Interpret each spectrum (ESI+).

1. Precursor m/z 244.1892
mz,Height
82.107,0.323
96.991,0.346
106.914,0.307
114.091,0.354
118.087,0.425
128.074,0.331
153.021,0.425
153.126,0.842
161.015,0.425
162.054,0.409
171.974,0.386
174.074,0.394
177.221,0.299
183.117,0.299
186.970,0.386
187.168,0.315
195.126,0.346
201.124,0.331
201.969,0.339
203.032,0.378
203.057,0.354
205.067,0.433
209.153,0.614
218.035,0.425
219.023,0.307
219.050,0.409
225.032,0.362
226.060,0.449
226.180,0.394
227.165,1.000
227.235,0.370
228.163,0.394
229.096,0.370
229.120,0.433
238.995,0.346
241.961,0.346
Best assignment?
Tentative composition C13H26NO3+. Much of the strong signal is not assigned to this ion. RT 49 s.

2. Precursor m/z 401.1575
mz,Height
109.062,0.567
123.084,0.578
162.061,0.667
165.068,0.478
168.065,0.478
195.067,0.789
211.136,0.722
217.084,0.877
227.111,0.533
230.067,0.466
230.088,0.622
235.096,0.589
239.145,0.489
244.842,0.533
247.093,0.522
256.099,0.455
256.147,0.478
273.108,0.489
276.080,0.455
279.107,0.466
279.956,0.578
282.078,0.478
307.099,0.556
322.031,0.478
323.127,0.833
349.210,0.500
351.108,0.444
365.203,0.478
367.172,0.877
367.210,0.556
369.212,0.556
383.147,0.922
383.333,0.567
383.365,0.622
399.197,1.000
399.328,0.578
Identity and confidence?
Tentative composition C20H26NaO7+. Much of the strong signal is not assigned to this ion. RT 253 s.

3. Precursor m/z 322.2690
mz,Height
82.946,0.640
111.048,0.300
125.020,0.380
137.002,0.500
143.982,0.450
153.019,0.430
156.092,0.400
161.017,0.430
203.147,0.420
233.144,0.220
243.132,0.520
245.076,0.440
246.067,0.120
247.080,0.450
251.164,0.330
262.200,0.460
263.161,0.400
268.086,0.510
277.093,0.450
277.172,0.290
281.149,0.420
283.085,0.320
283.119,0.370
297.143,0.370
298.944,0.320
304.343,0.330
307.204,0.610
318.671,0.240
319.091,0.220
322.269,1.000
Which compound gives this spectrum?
Tentative composition C18H37NNaO2+. Another ion of the same compound would help confirm this. Much of the strong signal is not assigned to this ion. RT 352 s.

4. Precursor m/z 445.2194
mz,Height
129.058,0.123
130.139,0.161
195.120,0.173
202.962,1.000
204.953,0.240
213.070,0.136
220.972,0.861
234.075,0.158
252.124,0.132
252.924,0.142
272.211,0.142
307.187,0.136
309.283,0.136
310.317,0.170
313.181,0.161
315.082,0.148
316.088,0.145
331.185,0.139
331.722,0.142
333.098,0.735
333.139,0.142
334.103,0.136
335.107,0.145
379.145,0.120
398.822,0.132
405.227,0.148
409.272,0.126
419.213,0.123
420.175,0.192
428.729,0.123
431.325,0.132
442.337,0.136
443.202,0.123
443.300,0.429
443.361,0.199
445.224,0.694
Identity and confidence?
Tentatively Docusate, CCCCC(CC)COC(=O)CC(C(=O)OCC(CC)CCCC)S(=O)(=O)O (C20H38O7S, [M+Na]+). RT 413 s.

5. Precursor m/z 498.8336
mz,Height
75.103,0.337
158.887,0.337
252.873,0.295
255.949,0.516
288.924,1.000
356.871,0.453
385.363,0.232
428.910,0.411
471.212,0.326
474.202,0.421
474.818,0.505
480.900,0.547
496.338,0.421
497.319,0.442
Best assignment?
Reads as inorganic or metal-containing ion. RT 611 s.

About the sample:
Organism or sample type: Homo sapiens
MS platform: maXis
Sample: extract: ethanol-water (1:1); clinical group: healthy; method: electrospray ionization (positive), C18 reverse phase, maXis Impact; material: skin swab
Study: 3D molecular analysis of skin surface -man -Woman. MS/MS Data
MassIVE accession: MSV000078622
